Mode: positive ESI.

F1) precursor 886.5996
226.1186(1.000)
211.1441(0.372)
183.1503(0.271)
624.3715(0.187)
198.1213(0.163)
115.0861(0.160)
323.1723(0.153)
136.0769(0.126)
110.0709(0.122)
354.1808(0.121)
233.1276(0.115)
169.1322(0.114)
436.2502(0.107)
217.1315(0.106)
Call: By mass alone: 115.0861 C5H11N2O+, 110.0709 C5H8N3+. No confident formula. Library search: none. Retention time: 5.0 min.

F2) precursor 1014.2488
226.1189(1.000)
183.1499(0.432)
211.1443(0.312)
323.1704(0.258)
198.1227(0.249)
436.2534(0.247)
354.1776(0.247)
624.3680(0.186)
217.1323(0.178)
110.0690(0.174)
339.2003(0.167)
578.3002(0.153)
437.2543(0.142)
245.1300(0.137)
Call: No confident formula. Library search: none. Retention time: 5.0 min.

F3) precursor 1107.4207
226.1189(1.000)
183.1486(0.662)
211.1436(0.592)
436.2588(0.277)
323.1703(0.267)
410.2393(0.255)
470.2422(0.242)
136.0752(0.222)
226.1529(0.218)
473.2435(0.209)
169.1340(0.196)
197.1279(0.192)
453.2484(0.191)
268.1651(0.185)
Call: By mass alone: 169.1340 C9H17N2O+. No confident formula. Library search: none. Retention time: 5.0 min.

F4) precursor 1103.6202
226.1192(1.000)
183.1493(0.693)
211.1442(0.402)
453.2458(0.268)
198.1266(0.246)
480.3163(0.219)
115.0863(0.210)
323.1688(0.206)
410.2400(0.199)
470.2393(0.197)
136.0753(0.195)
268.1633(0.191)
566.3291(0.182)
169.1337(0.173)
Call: By mass alone: 169.1337 C9H17N2O+, 115.0863 C5H11N2O+. No confident formula. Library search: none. Retention time: 5.1 min.

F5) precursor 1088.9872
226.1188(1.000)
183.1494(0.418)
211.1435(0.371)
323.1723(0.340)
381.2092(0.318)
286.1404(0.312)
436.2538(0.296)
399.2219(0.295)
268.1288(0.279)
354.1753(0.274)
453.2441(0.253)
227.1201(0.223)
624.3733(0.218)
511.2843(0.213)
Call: No confident formula. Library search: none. Retention time: 5.2 min.

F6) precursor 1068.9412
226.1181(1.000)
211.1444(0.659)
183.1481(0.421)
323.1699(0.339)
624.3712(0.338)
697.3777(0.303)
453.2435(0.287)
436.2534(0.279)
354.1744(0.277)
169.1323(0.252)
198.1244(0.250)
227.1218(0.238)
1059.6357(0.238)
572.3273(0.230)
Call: No confident formula. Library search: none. Retention time: 5.4 min.

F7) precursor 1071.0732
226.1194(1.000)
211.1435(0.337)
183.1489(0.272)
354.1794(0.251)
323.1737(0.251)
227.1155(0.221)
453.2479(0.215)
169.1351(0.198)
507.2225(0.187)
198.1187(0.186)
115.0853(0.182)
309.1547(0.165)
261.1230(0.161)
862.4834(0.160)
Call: No confident formula. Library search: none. Retention time: 5.4 min.

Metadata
Species: Homo sapiens
Acquired on: maXis
Study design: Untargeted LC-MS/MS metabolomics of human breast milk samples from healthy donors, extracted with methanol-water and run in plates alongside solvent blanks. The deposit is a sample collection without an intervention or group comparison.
Sample metadata: clinical group: healthy; method: positive ESI, C18 RP-UPLC, maXis Impact, 5 uL injection; material: breast milk; extract: methanol-water (4:1)
Repository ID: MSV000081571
